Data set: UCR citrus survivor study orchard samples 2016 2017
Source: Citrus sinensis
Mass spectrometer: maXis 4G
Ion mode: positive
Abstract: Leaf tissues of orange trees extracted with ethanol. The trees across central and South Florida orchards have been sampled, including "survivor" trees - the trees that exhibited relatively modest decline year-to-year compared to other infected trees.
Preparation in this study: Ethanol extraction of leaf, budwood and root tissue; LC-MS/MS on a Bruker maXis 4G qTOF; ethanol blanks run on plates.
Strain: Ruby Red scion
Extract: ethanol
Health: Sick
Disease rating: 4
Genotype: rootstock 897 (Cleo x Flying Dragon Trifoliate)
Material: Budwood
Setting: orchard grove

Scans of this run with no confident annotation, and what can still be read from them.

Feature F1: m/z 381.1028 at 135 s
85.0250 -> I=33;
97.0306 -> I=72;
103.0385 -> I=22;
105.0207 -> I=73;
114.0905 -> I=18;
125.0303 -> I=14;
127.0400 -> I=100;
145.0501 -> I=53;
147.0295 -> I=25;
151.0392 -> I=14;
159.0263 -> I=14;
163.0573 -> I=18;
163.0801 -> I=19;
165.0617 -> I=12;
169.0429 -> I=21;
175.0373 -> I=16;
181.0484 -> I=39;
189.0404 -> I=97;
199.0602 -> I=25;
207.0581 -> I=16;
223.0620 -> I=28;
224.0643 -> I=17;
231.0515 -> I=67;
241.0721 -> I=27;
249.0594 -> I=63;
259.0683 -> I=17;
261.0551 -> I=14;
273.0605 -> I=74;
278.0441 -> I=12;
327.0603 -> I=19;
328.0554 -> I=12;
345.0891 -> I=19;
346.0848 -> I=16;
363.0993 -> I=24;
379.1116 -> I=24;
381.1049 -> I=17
Ion formula probably C14H21O12+.

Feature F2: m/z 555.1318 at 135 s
121.0683 -> I=4;
137.0611 -> I=6;
145.0257 -> I=8 C7H6NaO2+;
145.0515 -> I=4;
147.0462 -> I=4;
147.1145 -> I=3;
149.0584 -> I=6 C7H10NaO2+;
151.0381 -> I=4 C8H7O3+;
177.0562 -> I=15;
178.0603 -> I=3;
181.0867 -> I=4 C10H13O3+;
182.0927 -> I=4;
199.0654 -> I=3;
207.0629 -> I=8 C9H12NaO4+;
209.0443 -> I=3 C10H9O5+;
209.0809 -> I=37 C11H13O4+;
210.0898 -> I=3;
223.0573 -> I=9 C9H12NaO5+;
225.0739 -> I=3 C9H14NaO5+;
229.0379 -> I=3;
299.0683 -> I=4;
314.1529 -> I=3;
317.0806 -> I=3 C20H13O4+;
339.1113 -> I=4;
341.0244 -> I=3;
359.0920 -> I=10;
360.0899 -> I=4;
387.1441 -> I=3;
403.0819 -> I=7;
437.1086 -> I=4 C20H21O11+;
479.1203 -> I=5 C22H23O12+;
511.1435 -> I=38 C21H28NaO13+;
512.1431 -> I=8;
513.1573 -> I=3;
552.1472 -> I=3;
555.1334 -> I=100 C22H28NaO15+ precursor
Ion formula probably C22H28NaO15+. Another ion of the same compound would help confirm this. (p = 0.81)

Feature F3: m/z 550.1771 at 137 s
85.0305 -> I=20;
97.0287 -> I=17 C5H5O2+;
105.0204 -> I=18;
115.9589 -> I=23;
117.0359 -> I=18;
121.0275 -> I=16;
127.0396 -> I=27 C6H7O3+;
129.0573 -> I=10;
133.0650 -> I=20 C9H9O+;
145.0276 -> I=18 C9H5O2+;
155.0586 -> I=10;
161.0594 -> I=40 C10H9O2+;
163.0381 -> I=40;
175.0161 -> I=11;
175.0386 -> I=12 C10H7O3+;
177.0543 -> I=100 C10H9O3+;
189.0392 -> I=35 C7H9O6+;
191.0712 -> I=24 C11H11O3+;
193.0872 -> I=50;
204.0771 -> I=10;
205.0898 -> I=11 C15H11N+•;
207.0697 -> I=19;
209.0818 -> I=37 C11H13O4+;
213.0400 -> I=14 C9H9O6+;
217.0809 -> I=10;
223.0610 -> I=27 C11H11O5+;
231.0514 -> I=20;
241.0701 -> I=29 C11H13O6+;
273.0395 -> I=12 C14H9O6+;
285.1322 -> I=55 C14H21O6+;
286.1329 -> I=12;
327.0674 -> I=11;
339.1153 -> I=13;
369.1131 -> I=10;
381.0877 -> I=11 C10H21O15+;
526.9971 -> I=28
Ion formula probably C22H32NO15+. (p = 0.82)

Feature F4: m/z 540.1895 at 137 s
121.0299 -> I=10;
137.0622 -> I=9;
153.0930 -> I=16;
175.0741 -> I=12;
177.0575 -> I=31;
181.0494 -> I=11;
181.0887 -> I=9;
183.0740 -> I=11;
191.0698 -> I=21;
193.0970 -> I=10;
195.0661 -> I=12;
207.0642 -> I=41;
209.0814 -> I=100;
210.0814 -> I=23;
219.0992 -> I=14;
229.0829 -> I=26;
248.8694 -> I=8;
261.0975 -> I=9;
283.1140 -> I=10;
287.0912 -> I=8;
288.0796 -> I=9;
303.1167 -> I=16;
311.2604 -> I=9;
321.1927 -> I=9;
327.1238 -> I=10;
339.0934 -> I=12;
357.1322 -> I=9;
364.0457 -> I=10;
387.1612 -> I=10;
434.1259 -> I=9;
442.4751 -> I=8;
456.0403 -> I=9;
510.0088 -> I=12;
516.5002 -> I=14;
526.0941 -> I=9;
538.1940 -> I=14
No confident match or formula.

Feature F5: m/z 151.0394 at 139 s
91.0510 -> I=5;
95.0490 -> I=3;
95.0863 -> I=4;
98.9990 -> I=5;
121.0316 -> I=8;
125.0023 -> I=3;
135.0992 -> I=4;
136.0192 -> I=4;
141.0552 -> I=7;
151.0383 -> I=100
Ion formula probably C8H7O3+.

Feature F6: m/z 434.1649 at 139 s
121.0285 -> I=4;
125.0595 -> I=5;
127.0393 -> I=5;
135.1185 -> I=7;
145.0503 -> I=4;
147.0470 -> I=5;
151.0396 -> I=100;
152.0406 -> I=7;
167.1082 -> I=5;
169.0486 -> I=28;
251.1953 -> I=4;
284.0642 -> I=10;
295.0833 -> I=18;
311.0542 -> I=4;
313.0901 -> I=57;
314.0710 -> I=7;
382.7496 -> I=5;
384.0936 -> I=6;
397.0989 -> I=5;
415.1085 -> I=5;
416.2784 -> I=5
Ion formula C18H28NO11+; adduct and structure open. This scan alone may not settle the call.

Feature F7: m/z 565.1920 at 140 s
137.0609 -> I=6;
147.0447 -> I=7 C9H7O2+;
175.0393 -> I=27 C10H7O3+;
177.0519 -> I=4;
207.0649 -> I=100 C11H11O4+;
208.0694 -> I=9;
313.0707 -> I=9 C17H13O6+;
314.0744 -> I=4;
351.1072 -> I=5 C17H19O8+;
369.1182 -> I=16 C17H21O9+;
385.1273 -> I=6 C21H21O7+;
562.2396 -> I=5
Ion formula probably C27H33O13+. (p = 0.64)

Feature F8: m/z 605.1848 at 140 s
75.0452 -> I=4;
118.0374 -> I=4;
145.0273 -> I=7;
149.0603 -> I=5 C9H9O2+;
159.0904 -> I=3;
163.0624 -> I=4;
167.0683 -> I=11 C7H12NaO3+;
175.0387 -> I=18 C10H7O3+;
177.0234 -> I=3;
177.0544 -> I=27 C10H9O3+;
178.2164 -> I=4;
191.0669 -> I=4;
192.0810 -> I=4;
207.0650 -> I=25 C11H11O4+;
213.1052 -> I=4;
222.7524 -> I=4;
225.0784 -> I=4;
249.0566 -> I=5;
265.1506 -> I=6;
285.0380 -> I=4 C13H10NaO6+;
292.0752 -> I=5;
295.1548 -> I=4 C16H23O5+;
303.0542 -> I=8;
307.1121 -> I=4 C23H15O+;
341.0575 -> I=4;
354.0866 -> I=4;
391.1090 -> I=9 C12H23O14+;
392.1244 -> I=4 C21H21NaO6+•;
405.1885 -> I=11 C20H30NaO7+;
423.1582 -> I=4;
429.3557 -> I=4;
551.0739 -> I=4;
602.1650 -> I=5;
603.2415 -> I=5;
603.5112 -> I=4;
605.1824 -> I=100 C27H34NaO14+ precursor
Ion formula probably C27H34NaO14+. This scan alone may not settle the call. (p = 0.88)

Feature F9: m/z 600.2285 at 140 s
163.0403 -> I=6;
167.0688 -> I=8;
175.0377 -> I=20;
177.0526 -> I=15;
179.0665 -> I=8;
181.0511 -> I=6;
207.0644 -> I=100 C11H11O4+;
208.0693 -> I=11;
209.0642 -> I=5;
223.0592 -> I=5;
235.0965 -> I=5 C13H15O4+;
285.1386 -> I=5;
289.0751 -> I=8;
351.1105 -> I=5;
355.1170 -> I=4;
356.0969 -> I=5 C15H18NO9+;
369.1143 -> I=13;
384.8987 -> I=4;
385.1090 -> I=14;
403.1370 -> I=7;
405.1868 -> I=5;
406.1837 -> I=5;
491.2204 -> I=4;
574.5129 -> I=5;
597.1960 -> I=6;
597.5914 -> I=4
Likely formula C27H34O14 ([M+NH4]+, ion C27H38NO14+). This scan alone may not settle the call. (p = 0.92)

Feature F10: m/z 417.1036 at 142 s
85.0284 -> I=27 C4H5O2+;
87.0034 -> I=6;
97.0292 -> I=12 C5H5O2+;
105.0179 -> I=30 C3H5O4+;
127.0383 -> I=65 C6H7O3+;
128.0452 -> I=4;
129.0184 -> I=4 C5H5O4+;
137.0247 -> I=22;
145.0486 -> I=100;
146.0541 -> I=9;
159.0280 -> I=27 C6H7O5+;
169.0498 -> I=53 C8H9O4+;
170.0538 -> I=9;
177.0393 -> I=12 C6H9O6+;
179.0347 -> I=10 C9H7O4+;
231.0499 -> I=14 C9H11O7+;
235.0616 -> I=5;
249.0615 -> I=10 C9H13O8+;
370.1061 -> I=5
Likely formula C17H20O12 ([M+H]+, ion C17H21O12+). (p = 0.97)

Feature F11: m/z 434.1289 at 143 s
81.0317 -> I=8;
85.0286 -> I=44 C4H5O2+;
95.0870 -> I=9;
99.0413 -> I=11;
104.9883 -> I=10;
105.0187 -> I=12 C3H5O4+;
109.0301 -> I=15;
120.0462 -> I=8;
127.0390 -> I=86 C6H7O3+;
129.0185 -> I=10 C5H5O4+;
131.0437 -> I=9;
137.0203 -> I=26;
145.0486 -> I=100;
146.0547 -> I=9;
147.0232 -> I=11;
147.0475 -> I=18;
151.1111 -> I=16 C10H15O+;
159.0284 -> I=35 C6H7O5+;
159.1200 -> I=10;
163.0954 -> I=11;
167.0713 -> I=8 C9H11O3+;
169.0514 -> I=77 C11H7NO+•;
189.0423 -> I=9;
213.0342 -> I=9;
231.0516 -> I=53;
241.0851 -> I=18 C15H13O3+;
249.0625 -> I=21 C12H11NO5+•;
250.0620 -> I=14 C16H10O3+•;
273.0753 -> I=12 C15H13O5+;
283.0622 -> I=15;
295.0620 -> I=11;
309.0766 -> I=9;
313.0719 -> I=30;
314.0761 -> I=13;
397.0833 -> I=12;
415.1009 -> I=19
Ion formula probably C17H24NO12+. (p = 0.73)

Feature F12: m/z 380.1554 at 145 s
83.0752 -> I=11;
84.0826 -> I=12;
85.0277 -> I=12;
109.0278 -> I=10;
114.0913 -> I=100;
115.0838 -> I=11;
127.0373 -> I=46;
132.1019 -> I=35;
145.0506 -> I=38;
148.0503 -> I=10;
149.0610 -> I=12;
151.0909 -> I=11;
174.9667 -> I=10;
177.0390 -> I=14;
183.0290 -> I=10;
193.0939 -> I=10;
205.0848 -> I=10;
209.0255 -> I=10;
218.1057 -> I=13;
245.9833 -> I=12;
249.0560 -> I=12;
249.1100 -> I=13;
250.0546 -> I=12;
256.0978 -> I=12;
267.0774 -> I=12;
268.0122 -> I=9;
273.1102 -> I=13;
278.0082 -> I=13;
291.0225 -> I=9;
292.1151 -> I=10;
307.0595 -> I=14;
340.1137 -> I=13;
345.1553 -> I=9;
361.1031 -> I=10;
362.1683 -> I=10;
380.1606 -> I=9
Low-mass fragments fit 132.1019 C6H14NO2+, 85.0277 C4H5O2+.

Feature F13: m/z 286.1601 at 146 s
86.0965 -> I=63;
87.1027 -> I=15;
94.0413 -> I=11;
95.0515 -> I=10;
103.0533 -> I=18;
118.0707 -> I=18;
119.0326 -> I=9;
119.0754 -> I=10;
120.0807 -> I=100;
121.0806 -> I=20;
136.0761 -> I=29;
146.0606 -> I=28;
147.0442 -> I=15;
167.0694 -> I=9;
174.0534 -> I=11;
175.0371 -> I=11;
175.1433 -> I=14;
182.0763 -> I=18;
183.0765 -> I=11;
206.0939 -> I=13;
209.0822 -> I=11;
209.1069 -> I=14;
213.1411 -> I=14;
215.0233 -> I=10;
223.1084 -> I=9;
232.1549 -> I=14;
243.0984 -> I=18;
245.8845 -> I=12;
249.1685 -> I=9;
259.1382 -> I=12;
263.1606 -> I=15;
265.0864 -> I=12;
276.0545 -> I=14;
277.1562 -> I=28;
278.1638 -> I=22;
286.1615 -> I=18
Low-mass fragments fit 136.0761 C8H10NO+, 120.0807 C8H10N+, 86.0965 C5H12N+. Often a marker: 136.0761 (tyrosine immonium), 120.0807 (phenylalanine immonium), 86.0965 (leucine or isoleucine immonium); isomers are possible.

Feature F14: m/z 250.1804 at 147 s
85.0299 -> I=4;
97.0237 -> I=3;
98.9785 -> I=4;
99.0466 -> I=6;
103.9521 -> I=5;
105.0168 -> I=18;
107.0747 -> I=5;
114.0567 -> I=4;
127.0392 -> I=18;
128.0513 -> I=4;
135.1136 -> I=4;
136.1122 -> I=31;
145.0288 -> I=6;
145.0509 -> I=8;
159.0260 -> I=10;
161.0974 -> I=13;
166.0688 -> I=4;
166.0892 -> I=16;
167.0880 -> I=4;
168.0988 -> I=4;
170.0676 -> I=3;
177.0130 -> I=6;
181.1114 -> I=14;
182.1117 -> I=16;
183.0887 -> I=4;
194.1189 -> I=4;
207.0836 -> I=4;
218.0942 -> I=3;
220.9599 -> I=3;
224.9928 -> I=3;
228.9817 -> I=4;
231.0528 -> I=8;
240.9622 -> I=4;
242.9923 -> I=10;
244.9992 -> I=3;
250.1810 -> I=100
Mass differences fit C4H8 to 194.1189. Low-mass fragments fit 136.1122 C9H14N+.

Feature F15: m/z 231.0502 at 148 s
85.0283 -> I=21 C4H5O2+;
87.0067 -> I=11;
97.0278 -> I=81 C5H5O2+;
99.0406 -> I=23;
105.0183 -> I=41 C3H5O4+;
106.0082 -> I=7;
109.0298 -> I=51;
110.0296 -> I=8;
111.0068 -> I=6 C5H3O3+;
115.0502 -> I=7;
127.0392 -> I=100 C6H7O3+;
145.0502 -> I=14 C6H9O4+;
161.9926 -> I=10;
163.0541 -> I=10;
165.0535 -> I=7;
176.0459 -> I=12;
189.1155 -> I=4;
199.0393 -> I=13;
207.0619 -> I=8;
213.0377 -> I=7;
214.0598 -> I=9;
221.0333 -> I=8;
221.0573 -> I=11;
226.9874 -> I=7;
229.0544 -> I=7;
231.0503 -> I=51 C9H11O7+ precursor
Ion formula probably C9H11O7+. Possibly formed in the source. (p = 0.90)

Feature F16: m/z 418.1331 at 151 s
81.0315 -> I=8;
83.0499 -> I=4 C5H7O+;
85.0294 -> I=20 C4H5O2+;
97.0267 -> I=12;
99.0453 -> I=5;
105.0185 -> I=28 C3H5O4+;
109.0270 -> I=10;
127.0384 -> I=48 C6H7O3+;
137.0245 -> I=5;
145.0494 -> I=100 C6H9O4+;
146.0538 -> I=7;
147.0269 -> I=5;
159.0089 -> I=8;
159.0295 -> I=11 C6H7O5+;
169.0481 -> I=26;
170.0509 -> I=5;
177.0382 -> I=17;
207.0670 -> I=9;
231.0514 -> I=18;
249.0598 -> I=14 C9H13O8+;
277.1985 -> I=5;
320.1153 -> I=6
Likely formula C17H20O11 ([M+NH4]+, ion C17H24NO11+). This scan alone may not settle the call. (p = 0.87).
Candidates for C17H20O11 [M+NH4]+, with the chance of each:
COC(=O)c1ccccc1OC1OC(COC(=O)CC(=O)O)C(O)C(O)C1O (in silico) (10%)
COC(=O)c1ccc(OC2OC(COC(=O)CC(=O)O)C(O)C(O)C2O)cc1 (in silico) (3%)
not listed (87%)
